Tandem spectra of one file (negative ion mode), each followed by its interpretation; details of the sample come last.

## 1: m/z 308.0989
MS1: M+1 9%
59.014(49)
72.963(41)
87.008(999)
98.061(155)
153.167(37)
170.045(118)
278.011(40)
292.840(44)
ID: [M-H]- of C11H19NO9; best candidate, uncertain: N-acetylneuraminate, CC(=O)NC1C(O)CC(O)(C(=O)O)OC1C(O)C(O)CO. Estimated probability 0.52. RT 278 s. Energy setting: 35.
Chance of each structure for C11H19NO9 [M-H]-: N-acetylneuraminate, CC(=O)NC1C(O)CC(O)(C(=O)O)OC1C(O)C(O)CO, p=52% | Aceneuramic acid, CC(=O)NC(C(O)CC(=O)C(=O)O)C(O)C(O)C(O)CO, p=8% | something else, p=40%
Fragment ions: 170.045: C7H8NO4- | 98.061: C5H8NO- | 87.008: C3H3O3- | 59.014: C2H3O2-

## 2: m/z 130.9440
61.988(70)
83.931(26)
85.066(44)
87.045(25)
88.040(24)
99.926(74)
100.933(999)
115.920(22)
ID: Reads as inorganic or metal-containing ion. Estimated probability 0.80. RT 279 s. Energy setting: 35.

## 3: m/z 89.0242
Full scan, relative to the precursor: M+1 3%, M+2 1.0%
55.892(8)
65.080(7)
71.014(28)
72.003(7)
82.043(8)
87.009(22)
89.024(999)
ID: The ion is C3H5O3-. This scan alone may not settle the call. RT 278 s. Energy setting: 35.

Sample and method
Organism or sample type: Homo sapiens
Mass spectrometer: Thermo Fusion Tribrid Orbitrap
This injection: material: colon biopsy; clinical group: ulcerative colitis; treatment: before FMT-AID; factor: Pre-FMT; sample source: Biopsy; chromatography: Reversed phase; ACQUITY UPLC CSH C18 (100 x 1 mm, 1.7 um)
Study: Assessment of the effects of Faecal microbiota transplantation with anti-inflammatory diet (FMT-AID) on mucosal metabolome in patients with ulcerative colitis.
